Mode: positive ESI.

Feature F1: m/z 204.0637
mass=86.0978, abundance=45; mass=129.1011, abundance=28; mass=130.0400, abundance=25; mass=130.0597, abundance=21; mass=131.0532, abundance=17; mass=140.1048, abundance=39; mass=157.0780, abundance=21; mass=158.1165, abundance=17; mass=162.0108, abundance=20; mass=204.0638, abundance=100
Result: Fragments with one fitting formula: 130.0400 C7H4N3+. No confident formula. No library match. RT = 0.6 min

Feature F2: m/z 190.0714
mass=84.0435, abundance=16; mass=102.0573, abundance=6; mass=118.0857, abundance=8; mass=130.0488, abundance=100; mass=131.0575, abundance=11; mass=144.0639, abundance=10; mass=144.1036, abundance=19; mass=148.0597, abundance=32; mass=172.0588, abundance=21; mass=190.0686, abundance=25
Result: Best ion formula, uncertain: C7H12NO5+. This spectrum alone may not be enough to confirm it. RT = 0.5 min

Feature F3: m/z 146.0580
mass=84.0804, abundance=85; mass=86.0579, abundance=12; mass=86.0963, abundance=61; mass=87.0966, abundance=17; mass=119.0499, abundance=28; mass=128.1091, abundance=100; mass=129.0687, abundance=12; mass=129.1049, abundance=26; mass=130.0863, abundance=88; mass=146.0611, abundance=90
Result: Best ion formula, uncertain: C7H9NNaO+. Another ion of the same compound would help confirm this. Some main peaks are unassigned, so the spectrum may be mixed. RT = 0.6 min

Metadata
Sample origin: Homo sapiens
Mass spectrometer: maXis impact HD
Preparation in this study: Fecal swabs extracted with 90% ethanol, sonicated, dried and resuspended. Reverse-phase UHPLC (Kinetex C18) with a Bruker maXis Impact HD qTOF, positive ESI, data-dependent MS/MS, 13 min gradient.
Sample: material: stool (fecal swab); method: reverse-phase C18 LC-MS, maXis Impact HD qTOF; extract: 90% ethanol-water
Study: American Gut Phase 1 - Metabolomics
Repository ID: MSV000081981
